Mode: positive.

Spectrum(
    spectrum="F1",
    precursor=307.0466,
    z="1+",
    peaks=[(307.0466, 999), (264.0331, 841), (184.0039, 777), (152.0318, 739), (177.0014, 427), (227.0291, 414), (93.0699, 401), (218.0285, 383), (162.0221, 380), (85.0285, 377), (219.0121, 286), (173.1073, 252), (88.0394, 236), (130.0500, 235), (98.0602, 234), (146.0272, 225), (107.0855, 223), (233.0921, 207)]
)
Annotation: By mass alone: 107.0855 C8H11+, 98.0602 C5H8NO+, 93.0699 C7H9+, 88.0394 C3H6NO2+, 85.0285 C4H5O2+. No formula scored well. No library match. Retention time: 51 s.

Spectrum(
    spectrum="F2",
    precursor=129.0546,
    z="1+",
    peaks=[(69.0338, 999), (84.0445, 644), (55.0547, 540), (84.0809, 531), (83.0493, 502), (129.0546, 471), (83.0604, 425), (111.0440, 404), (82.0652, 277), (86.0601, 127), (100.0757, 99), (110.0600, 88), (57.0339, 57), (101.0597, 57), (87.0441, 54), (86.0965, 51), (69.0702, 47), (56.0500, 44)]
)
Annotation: Losses from the precursor: H2O to 111.0440, CH2O2 to 83.0493, C2H4O2 to 69.0338, C2H2O3 to 55.0547. By mass alone: 111.0440 C6H7O2+, 101.0597 C5H9O2+, 87.0441 C4H7O2+, 84.0445 C4H6NO+, 83.0604 C4H7N2+, 83.0493 C5H7O+, 69.0338 C4H5O+, 57.0339 C3H5O+, 55.0547 C4H7+. No formula scored well. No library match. Retention time: 52 s.

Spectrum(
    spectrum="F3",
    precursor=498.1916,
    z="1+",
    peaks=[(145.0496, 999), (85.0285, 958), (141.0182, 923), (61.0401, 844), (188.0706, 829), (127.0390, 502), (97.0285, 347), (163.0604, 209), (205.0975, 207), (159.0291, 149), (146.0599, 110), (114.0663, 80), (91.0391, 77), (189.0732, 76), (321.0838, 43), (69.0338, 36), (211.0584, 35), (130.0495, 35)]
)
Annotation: By mass alone: 163.0604 C6H11O5+, 159.0291 C6H7O5+, 145.0496 C6H9O4+, 141.0182 C6H5O4+, 127.0390 C6H7O3+, 114.0663 C4H8N3O+, 97.0285 C5H5O2+, 91.0391 C3H7O3+, 85.0285 C4H5O2+. No formula scored well. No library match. Retention time: 52 s.

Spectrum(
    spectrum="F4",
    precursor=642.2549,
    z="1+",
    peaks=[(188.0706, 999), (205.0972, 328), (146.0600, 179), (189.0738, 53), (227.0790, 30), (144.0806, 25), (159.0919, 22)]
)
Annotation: No formula scored well. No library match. Retention time: 53 s.

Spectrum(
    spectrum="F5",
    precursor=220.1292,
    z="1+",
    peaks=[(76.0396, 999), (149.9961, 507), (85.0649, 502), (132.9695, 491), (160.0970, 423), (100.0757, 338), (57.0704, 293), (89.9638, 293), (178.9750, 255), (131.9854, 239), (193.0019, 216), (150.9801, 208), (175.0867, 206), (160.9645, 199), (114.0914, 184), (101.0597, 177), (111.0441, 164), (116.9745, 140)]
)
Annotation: By mass alone: 160.0970 C7H14NO3+, 114.0914 C6H12NO+, 111.0441 C6H7O2+, 101.0597 C5H9O2+, 100.0757 C5H10NO+, 85.0649 C5H9O+, 76.0396 C2H6NO2+, 57.0704 C4H9+. No formula scored well. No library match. Retention time: 53 s.

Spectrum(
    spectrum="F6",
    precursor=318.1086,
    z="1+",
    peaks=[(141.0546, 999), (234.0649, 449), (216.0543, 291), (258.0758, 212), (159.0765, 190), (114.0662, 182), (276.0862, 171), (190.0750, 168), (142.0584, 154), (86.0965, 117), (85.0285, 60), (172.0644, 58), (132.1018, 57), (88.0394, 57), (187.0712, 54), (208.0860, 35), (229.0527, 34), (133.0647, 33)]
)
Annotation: By mass alone: 159.0765 C6H11N2O3+, 141.0546 C7H9O3+, 132.1018 C6H14NO2+, 114.0662 C4H8N3O+, 88.0394 C3H6NO2+, 86.0965 C5H12N+, 85.0285 C4H5O2+. No formula scored well. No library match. Retention time: 55 s.

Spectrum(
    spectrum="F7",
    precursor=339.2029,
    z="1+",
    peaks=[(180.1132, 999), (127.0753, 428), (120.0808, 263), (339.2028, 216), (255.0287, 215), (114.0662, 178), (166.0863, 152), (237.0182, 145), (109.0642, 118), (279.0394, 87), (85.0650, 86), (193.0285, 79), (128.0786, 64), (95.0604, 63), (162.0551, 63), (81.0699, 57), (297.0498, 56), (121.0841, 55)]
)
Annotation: Tentative formulas, best first: C16H27N4O4+ (score 0.70, explains 70%). If right, neutral C16H26N4O4, [M+H]+. If C16H27N4O4+: fragments: 180.1132 C9H14N3O+, 166.0863 C9H12NO2+, 162.0551 C9H8NO2+, 127.0753 C7H11O2+, 120.0808 C8H10N+, 114.0662 C4H8N3O+, 109.0642 C7H9O+, 95.0604 C5H7N2+, 85.0650 C5H9O+, 81.0699 C6H9+. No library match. Retention time: 60 s.

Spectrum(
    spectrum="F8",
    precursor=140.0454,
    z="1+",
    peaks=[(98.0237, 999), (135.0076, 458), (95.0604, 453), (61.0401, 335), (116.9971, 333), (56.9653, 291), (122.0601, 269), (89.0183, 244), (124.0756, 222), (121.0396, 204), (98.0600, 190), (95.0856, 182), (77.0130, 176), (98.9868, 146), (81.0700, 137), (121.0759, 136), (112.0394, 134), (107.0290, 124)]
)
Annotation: Ion formula probably C5H6N3O2+. Another ion of the same compound would help confirm this. Some main peaks are unassigned, so the spectrum may be mixed. Retention time: 62 s.

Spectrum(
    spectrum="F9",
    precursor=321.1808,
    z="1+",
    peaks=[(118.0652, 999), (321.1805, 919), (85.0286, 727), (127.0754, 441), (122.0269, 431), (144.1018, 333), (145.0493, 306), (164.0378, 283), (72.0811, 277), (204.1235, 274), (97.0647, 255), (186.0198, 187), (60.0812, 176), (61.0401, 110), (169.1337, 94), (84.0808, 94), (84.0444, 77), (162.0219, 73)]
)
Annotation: By mass alone: 169.1337 C9H17N2O+, 144.1018 C7H14NO2+, 127.0754 C7H11O2+, 118.0652 C8H8N+, 97.0647 C6H9O+, 85.0286 C4H5O2+, 84.0808 C5H10N+, 84.0444 C4H6NO+, 72.0811 C4H10N+, 60.0812 C3H10N+. Tentative formulas, best first: C17H25N2O4+ (score 0.28, explains 80%). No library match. Retention time: 63 s.

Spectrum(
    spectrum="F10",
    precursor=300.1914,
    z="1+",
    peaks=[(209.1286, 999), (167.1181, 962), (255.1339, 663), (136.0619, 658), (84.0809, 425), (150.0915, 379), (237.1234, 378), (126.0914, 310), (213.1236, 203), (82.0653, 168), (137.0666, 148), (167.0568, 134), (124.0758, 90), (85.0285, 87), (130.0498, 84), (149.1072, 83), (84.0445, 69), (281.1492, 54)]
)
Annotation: Ion formula probably C14H26N3O4+. Another ion of the same compound would help confirm this. Estimated probability 0.85. Retention time: 64 s.
Peaks:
  m/z 255.1339 C12H19N2O4+
  m/z 237.1234 C12H17N2O3+
  m/z 213.1236 C10H17N2O3+
  m/z 209.1286 C11H17N2O2+
  m/z 167.1181 C9H15N2O+
  m/z 167.0568 C8H9NO3+•
  m/z 150.0915 C9H12NO+
  m/z 149.1072 C9H13N2+
  m/z 130.0498 C5H8NO3+
  m/z 126.0914 C7H12NO+
  m/z 124.0758 C7H10NO+
  m/z 85.0285 C4H5O2+
  m/z 84.0809 C5H10N+
  m/z 84.0445 C4H6NO+
  m/z 82.0653 C5H8N+

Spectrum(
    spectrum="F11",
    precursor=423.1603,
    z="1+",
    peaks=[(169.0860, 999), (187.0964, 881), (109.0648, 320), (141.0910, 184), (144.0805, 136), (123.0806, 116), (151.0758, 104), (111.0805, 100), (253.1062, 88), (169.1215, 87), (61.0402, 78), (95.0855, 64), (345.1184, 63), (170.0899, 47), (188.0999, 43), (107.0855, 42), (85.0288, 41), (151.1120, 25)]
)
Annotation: Tentative formulas, best first: C16H27N2O11+ (score 0.87, explains 90%). If C16H27N2O11+: main product ions: 345.1184 C15H21O9+, 253.1062 C13H17O5+, 187.0964 C9H15O4+, 169.1215 C10H17O2+, 169.0860 C9H13O3+, 151.0758 C9H11O2+, 144.0805 C10H10N+, 141.0910 C8H13O2+, 123.0806 C8H11O+, 111.0805 C7H11O+, 109.0648 C7H9O+, 107.0855 C8H11+, 95.0855 C7H11+, 85.0288 C4H5O2+. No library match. Retention time: 74 s.

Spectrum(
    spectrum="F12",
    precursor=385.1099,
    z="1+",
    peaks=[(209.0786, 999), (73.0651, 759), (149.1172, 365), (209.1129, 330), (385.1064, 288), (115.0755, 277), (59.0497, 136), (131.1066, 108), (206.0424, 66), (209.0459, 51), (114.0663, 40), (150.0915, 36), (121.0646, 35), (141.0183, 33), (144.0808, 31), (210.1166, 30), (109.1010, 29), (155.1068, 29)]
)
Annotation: Ion C15H22NaO10+, likely [M+Na]+ of C15H22O10; structure open. Another ion of the same compound would help confirm this. Estimated probability 0.81. Retention time: 75 s.
Peaks:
  m/z 385.1064 C15H22NaO10+ precursor
  m/z 209.0786 C9H14NaO4+
  m/z 149.1172 C7H17O3+
  m/z 131.1066 C7H15O2+
  m/z 115.0755 C6H11O2+
  m/z 73.0651 C4H9O+
  m/z 59.0497 C3H7O+

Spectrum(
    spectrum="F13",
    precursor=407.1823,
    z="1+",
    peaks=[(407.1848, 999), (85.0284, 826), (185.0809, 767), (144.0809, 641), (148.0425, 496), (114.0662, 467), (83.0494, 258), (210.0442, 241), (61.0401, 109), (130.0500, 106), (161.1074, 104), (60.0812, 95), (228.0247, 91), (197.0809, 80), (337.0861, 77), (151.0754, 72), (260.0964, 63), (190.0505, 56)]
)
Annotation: By mass alone: 161.1074 C10H13N2+, 144.0809 C10H10N+, 130.0500 C5H8NO3+, 114.0662 C4H8N3O+, 85.0284 C4H5O2+, 83.0494 C5H7O+, 60.0812 C3H10N+. No formula scored well. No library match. Retention time: 76 s.

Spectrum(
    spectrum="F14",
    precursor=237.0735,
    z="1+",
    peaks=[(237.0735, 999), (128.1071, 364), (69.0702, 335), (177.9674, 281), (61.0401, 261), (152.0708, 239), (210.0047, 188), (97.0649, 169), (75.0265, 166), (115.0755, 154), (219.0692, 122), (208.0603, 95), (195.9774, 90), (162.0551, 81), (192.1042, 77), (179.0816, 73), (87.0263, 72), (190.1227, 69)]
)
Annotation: By mass alone: 115.0755 C6H11O2+, 97.0649 C6H9O+, 69.0702 C5H9+. No formula scored well. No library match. Retention time: 76 s.

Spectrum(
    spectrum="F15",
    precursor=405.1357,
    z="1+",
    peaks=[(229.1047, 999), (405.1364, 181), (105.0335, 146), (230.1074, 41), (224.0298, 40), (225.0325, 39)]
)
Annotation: Ion formula probably C15H26NaO11+. Estimated probability 0.51. Retention time: 81 s.
Peaks:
  m/z 405.1364 C15H26NaO11+ precursor
  m/z 229.1047 C9H18NaO5+
  m/z 105.0335 C7H5O+

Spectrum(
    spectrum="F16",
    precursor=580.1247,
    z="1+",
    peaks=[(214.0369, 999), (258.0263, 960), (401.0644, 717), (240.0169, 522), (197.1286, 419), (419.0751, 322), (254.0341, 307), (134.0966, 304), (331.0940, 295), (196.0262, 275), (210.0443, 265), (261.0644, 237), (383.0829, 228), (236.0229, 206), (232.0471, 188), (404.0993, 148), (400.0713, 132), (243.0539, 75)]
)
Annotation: By mass alone: 134.0966 C9H12N+. No formula scored well. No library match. Retention time: 82 s.

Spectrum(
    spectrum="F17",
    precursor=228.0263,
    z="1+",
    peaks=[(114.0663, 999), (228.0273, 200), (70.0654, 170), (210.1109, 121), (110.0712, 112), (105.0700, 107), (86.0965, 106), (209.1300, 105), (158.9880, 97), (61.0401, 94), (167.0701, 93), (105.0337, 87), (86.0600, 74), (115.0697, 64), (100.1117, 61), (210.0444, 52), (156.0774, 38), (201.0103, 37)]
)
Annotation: Composition C10H7NNaO4+; not identified further. Another ion of the same compound would help confirm this. Some main peaks are unassigned, so the spectrum may be mixed. Retention time: 82 s.

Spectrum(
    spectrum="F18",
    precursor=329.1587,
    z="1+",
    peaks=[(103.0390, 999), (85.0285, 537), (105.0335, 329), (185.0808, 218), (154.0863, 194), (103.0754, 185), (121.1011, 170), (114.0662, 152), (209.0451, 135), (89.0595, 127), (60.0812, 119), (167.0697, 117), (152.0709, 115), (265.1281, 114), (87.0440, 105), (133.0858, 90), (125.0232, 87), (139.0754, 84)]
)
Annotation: By mass alone: 154.0863 C8H12NO2+, 152.0709 C8H10NO2+, 133.0858 C6H13O3+, 125.0232 C6H5O3+, 121.1011 C9H13+, 114.0662 C4H8N3O+, 103.0754 C5H11O2+, 103.0390 C4H7O3+, 89.0595 C4H9O2+, 87.0440 C4H7O2+, 85.0285 C4H5O2+, 60.0812 C3H10N+. No formula scored well. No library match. Retention time: 83 s.

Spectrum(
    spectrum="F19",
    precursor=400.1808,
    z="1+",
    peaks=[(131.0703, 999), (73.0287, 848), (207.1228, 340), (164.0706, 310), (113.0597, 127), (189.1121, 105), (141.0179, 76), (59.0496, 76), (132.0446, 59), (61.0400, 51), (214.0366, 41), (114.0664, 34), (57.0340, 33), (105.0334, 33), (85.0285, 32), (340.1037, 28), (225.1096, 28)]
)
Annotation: Ion formula probably C15H30NO11+. Estimated probability 0.81. Retention time: 84 s.
Peaks:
  m/z 207.1228 C9H19O5+
  m/z 189.1121 C9H17O4+
  m/z 164.0706 C9H10NO2+
  m/z 141.0179 C6H5O4+
  m/z 131.0703 C6H11O3+
  m/z 113.0597 C6H9O2+
  m/z 73.0287 C3H5O2+
  m/z 59.0496 C3H7O+

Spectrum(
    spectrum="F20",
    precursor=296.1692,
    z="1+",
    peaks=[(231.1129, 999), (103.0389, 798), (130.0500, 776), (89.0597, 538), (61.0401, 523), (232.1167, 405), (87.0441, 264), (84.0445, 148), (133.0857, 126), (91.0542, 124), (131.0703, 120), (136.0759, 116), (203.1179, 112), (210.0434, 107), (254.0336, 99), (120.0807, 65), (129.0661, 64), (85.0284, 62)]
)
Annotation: Ion formula probably C12H26NO7+. Estimated probability 0.50. Retention time: 94 s.
Peaks:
  m/z 133.0857 C6H13O3+
  m/z 131.0703 C6H11O3+
  m/z 103.0389 C4H7O3+
  m/z 91.0542 C7H7+
  m/z 89.0597 C4H9O2+
  m/z 87.0441 C4H7O2+
  m/z 85.0284 C4H5O2+

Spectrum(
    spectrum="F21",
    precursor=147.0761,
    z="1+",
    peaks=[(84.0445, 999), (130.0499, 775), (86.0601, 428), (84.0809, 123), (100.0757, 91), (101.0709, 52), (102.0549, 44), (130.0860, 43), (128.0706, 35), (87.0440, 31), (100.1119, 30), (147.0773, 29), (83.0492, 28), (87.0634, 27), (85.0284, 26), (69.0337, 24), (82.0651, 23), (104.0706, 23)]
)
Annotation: [M+H]+ of C5H10N2O3, probably Glutamine, NC(=O)CCC(N)C(=O)O. Class: Carboxylic acids and derivatives. Estimated probability 0.86. Retention time: 96 s.
Peaks:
  m/z 147.0773 C5H11N2O3+ precursor
  m/z 130.0499 C5H8NO3+
  m/z 102.0549 C4H8NO2+
  m/z 101.0709 C4H9N2O+
  m/z 86.0601 C4H8NO+
  m/z 84.0445 C4H6NO+
Ranked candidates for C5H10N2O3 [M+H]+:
  Glutamine, NC(=O)CCC(N)C(=O)O (0.86)
  something else (0.14)

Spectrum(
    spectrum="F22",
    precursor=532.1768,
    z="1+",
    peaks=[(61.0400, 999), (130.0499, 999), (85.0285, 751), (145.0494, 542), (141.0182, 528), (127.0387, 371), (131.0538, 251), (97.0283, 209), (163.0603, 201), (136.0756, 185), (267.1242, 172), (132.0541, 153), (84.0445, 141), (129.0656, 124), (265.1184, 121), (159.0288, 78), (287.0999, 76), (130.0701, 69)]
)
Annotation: By mass alone: 163.0603 C6H11O5+, 159.0288 C6H7O5+, 141.0182 C6H5O4+, 136.0756 C8H10NO+, 130.0499 C5H8NO3+, 129.0656 C5H9N2O2+, 127.0387 C6H7O3+, 97.0283 C5H5O2+, 85.0285 C4H5O2+, 84.0445 C4H6NO+. No formula scored well. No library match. Retention time: 100 s.

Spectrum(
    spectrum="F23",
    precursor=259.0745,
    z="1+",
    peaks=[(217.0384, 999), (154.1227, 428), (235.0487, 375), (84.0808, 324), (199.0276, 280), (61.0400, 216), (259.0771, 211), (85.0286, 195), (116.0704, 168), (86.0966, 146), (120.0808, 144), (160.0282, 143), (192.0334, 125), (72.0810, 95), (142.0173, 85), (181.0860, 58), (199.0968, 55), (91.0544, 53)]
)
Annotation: By mass alone: 120.0808 C8H10N+, 116.0704 C5H10NO2+, 91.0544 C7H7+, 86.0966 C5H12N+, 85.0286 C4H5O2+, 84.0808 C5H10N+, 72.0810 C4H10N+. No formula scored well. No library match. Retention time: 100 s.

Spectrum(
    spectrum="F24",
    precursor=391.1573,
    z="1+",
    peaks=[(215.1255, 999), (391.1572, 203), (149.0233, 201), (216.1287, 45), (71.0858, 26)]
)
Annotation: Ion C15H28NaO10+, likely [M+Na]+ of C15H28O10; structure open. This scan alone may not settle the call. Estimated probability 0.83. Retention time: 103 s.
Peaks:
  m/z 391.1572 C15H28NaO10+ precursor
  m/z 215.1255 C9H20NaO4+
  m/z 149.0233 C8H5O3+

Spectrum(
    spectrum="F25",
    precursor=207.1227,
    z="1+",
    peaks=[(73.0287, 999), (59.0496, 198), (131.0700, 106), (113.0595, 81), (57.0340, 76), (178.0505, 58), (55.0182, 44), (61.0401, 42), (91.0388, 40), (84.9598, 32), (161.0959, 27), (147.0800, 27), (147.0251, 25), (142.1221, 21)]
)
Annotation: Ion C9H19O5+, likely [M+H]+ of C9H18O5; structure open. Estimated probability 0.80. Retention time: 104 s.
Peaks:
  m/z 131.0700 C6H11O3+
  m/z 113.0595 C6H9O2+
  m/z 91.0388 C3H7O3+
  m/z 73.0287 C3H5O2+
  m/z 59.0496 C3H7O+
  m/z 57.0340 C3H5O+
  m/z 55.0182 C3H3O+
Ranked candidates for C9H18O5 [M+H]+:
  4-butoxyoxane-2,3,5-triol, CCCCOC1C(O)COC(O)C1O (0.10)
  O=C(O)CCOCCCOCCCO (in silico) (0.06)
  something else (0.84)

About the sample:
Organism: Homo sapiens
Instrument: Q Exactive
Sample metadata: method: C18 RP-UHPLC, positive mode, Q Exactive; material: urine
Study: IIN - Seed Urine Data
